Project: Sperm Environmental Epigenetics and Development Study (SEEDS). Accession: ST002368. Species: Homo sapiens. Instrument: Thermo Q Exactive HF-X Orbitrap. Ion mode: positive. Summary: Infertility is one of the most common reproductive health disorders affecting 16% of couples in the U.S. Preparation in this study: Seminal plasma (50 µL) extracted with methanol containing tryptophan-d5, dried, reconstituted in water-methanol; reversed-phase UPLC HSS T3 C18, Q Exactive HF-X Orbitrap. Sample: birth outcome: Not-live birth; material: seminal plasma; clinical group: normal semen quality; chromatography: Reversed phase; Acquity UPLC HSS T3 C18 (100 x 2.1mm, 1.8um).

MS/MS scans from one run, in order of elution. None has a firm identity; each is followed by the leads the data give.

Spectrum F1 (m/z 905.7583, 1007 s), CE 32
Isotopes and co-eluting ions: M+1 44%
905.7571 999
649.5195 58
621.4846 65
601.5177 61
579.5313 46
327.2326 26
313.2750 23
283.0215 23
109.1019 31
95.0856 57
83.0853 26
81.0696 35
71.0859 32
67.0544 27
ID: Tentative composition C57H102NaO6+.

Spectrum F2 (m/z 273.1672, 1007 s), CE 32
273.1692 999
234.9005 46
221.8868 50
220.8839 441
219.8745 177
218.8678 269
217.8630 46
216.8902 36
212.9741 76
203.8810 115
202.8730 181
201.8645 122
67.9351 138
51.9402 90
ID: Reads as inorganic or metal-containing ion. (p = 0.80) The spectrum may be mixed.

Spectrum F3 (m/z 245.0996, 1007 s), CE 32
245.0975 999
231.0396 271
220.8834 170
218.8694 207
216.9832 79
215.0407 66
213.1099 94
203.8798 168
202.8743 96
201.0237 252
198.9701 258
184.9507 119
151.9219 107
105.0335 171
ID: Unknown. The spectrum may be mixed.

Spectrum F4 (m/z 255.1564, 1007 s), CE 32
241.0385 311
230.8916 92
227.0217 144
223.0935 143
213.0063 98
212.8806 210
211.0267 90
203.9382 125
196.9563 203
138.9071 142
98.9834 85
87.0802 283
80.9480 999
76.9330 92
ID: Fragments with one fitting formula: 87.0802 C5H11O+. The spectrum may be mixed.

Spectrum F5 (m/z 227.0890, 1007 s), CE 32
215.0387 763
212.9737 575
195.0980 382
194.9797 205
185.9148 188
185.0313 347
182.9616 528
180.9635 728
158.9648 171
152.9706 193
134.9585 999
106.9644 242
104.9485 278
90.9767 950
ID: Reads as inorganic or metal-containing ion. (p = 0.80) The spectrum may be mixed.

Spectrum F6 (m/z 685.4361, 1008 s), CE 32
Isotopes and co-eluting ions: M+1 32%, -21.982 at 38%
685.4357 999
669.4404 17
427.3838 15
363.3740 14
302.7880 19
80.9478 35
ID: The ion is C42H63NaO4P+. Another ion of the same compound would help confirm this.

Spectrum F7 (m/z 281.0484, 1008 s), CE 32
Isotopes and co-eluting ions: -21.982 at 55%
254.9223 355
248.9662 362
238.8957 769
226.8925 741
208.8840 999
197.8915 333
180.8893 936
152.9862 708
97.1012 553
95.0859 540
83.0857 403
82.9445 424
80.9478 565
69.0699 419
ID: Reads as inorganic or metal-containing ion. (p = 0.80)

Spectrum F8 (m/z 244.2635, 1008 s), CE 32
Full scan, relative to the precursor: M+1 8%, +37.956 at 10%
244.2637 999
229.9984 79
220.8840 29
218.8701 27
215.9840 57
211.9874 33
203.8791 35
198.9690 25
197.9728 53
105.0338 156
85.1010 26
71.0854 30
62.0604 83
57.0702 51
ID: C15H34NO+; most likely C15H33NO as [M+H]+. No structure assigned.

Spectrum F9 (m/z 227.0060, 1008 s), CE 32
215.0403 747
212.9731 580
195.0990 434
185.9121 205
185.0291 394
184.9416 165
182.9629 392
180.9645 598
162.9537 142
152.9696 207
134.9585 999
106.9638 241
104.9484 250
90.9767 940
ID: Reads as inorganic or metal-containing ion. (p = 0.80) The spectrum may be mixed.

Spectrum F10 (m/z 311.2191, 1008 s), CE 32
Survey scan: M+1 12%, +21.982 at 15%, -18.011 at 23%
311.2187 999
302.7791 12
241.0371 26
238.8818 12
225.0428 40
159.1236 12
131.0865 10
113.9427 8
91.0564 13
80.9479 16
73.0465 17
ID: Reads as siloxane background ion. (p = 0.95)

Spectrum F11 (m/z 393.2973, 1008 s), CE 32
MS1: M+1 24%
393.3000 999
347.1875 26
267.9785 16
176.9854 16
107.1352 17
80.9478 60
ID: Tentative composition C22H42NaO4+. A better scan would help confirm this.

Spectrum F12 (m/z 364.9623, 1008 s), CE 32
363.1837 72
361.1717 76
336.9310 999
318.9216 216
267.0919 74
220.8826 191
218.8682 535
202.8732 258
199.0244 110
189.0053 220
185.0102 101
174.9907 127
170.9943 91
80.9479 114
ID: Reads as inorganic or metal-containing ion. A better scan would help confirm this. (p = 0.78) The spectrum may be mixed.

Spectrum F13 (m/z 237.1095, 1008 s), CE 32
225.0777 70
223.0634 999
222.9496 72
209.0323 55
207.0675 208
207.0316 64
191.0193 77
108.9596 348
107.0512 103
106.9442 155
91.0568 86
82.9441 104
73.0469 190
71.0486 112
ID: Reads as siloxane background ion. (p = 0.95) The spectrum may be mixed.

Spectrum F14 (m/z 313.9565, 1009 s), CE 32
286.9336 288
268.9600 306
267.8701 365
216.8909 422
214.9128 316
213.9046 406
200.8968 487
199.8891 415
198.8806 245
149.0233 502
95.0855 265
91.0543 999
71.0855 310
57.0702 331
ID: Fragments with one fitting formula: 95.0855 C7H11+, 91.0543 C7H7+, 71.0855 C5H11+, 57.0702 C4H9+. Commonly read as 91.0543 (benzyl or tropylium), though other structures fit. The spectrum may be mixed.

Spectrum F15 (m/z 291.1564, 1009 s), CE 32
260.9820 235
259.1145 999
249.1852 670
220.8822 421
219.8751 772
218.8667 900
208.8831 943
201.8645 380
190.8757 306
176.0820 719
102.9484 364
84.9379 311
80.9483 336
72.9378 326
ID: Reads as inorganic or metal-containing ion. (p = 0.80) The spectrum may be mixed.

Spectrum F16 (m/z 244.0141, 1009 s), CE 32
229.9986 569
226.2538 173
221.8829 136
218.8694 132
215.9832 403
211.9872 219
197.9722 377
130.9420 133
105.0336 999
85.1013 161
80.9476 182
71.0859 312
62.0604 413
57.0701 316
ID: Precursor loses C2H4 to 215.9832, C2H6O to 197.9722. Fragments with one fitting formula: 62.0604 C2H8NO+. The spectrum may be mixed.

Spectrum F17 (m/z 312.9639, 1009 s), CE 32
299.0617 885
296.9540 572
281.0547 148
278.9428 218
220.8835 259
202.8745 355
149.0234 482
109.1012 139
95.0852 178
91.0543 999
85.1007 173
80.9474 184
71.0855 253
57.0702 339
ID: Fragments with one fitting formula: 95.0852 C7H11+, 91.0543 C7H7+, 85.1007 C6H13+, 71.0855 C5H11+, 57.0702 C4H9+. Commonly read as 91.0543 (benzyl or tropylium), though other structures fit. The spectrum may be mixed.

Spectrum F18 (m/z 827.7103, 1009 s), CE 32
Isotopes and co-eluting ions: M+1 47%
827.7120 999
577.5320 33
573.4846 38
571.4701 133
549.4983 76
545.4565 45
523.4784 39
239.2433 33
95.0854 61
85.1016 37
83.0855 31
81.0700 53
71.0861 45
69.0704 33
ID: Tentative composition C51H96NaO6+. This spectrum alone may not be enough to confirm it. (p = 0.62)

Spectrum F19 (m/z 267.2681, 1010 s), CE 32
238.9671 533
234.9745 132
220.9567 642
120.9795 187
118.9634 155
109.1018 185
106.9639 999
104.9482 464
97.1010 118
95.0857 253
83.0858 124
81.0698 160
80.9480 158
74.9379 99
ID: Tentative composition C18H35O+. Much of the strong signal is not assigned to this ion. The spectrum may be mixed.

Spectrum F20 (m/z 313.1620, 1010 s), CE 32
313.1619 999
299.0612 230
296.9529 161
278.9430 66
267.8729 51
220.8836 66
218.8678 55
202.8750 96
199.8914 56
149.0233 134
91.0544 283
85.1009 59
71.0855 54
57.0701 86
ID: Fragments with one fitting formula: 91.0544 C7H7+, 85.1009 C6H13+, 71.0855 C5H11+, 57.0701 C4H9+. Commonly read as 91.0544 (benzyl or tropylium), though other structures fit. The spectrum may be mixed.

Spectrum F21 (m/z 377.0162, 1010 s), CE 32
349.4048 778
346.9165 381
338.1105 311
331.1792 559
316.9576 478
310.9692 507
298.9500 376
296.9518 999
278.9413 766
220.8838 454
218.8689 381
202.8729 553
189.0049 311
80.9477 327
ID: Reads as inorganic or metal-containing ion. (p = 0.80)

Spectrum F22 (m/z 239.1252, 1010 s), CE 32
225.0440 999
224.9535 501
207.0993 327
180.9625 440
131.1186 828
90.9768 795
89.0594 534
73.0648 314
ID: Reads as metal adduct ion. A better scan would help confirm this. (p = 0.90) The spectrum may be mixed.

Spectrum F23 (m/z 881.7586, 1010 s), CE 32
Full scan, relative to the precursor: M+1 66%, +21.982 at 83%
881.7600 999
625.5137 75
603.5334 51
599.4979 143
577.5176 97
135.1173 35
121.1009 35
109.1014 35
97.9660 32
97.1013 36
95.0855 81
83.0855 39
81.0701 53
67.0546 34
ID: The ion is C55H102NaO6+. (p = 0.96)

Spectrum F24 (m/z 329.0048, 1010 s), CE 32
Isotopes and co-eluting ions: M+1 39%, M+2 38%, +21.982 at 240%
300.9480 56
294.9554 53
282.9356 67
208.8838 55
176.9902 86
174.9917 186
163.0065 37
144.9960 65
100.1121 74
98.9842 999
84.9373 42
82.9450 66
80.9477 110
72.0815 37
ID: Reads as inorganic or metal-containing ion. (p = 0.80)

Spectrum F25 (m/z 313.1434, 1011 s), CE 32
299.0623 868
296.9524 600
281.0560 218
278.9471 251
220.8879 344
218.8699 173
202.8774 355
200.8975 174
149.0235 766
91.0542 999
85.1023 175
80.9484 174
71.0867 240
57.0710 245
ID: Fragments with one fitting formula: 91.0542 C7H7+. Commonly read as 91.0542 (benzyl or tropylium), though other structures fit. The spectrum may be mixed.

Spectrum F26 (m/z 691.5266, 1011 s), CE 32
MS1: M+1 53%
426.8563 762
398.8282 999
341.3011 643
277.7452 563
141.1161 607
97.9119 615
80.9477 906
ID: Reads as inorganic or metal-containing ion. (p = 0.65)

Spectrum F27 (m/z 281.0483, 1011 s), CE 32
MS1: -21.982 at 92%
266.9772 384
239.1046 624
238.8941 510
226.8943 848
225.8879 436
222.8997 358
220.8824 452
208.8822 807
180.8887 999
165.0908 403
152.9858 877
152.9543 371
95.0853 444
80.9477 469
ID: Reads as inorganic or metal-containing ion. (p = 0.80)

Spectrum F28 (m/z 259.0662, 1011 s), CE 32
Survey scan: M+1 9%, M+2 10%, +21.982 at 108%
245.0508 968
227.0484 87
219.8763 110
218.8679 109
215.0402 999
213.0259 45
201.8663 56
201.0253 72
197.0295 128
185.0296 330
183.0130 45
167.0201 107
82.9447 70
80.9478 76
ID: Ranked ion formulas (unconfirmed): C8H19O5S2+ (score 0.15, explains 55%).

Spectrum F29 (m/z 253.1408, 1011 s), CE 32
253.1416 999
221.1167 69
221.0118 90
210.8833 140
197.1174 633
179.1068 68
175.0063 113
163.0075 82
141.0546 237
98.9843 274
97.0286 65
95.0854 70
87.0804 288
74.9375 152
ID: Tentative composition C12H22NaO4+. (p = 0.64) The spectrum may be mixed.
Structure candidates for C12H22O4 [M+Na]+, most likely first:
- Dodecanedioic acid, O=C(O)CCCCCCCCCCC(=O)O: 40%
- other: 60%
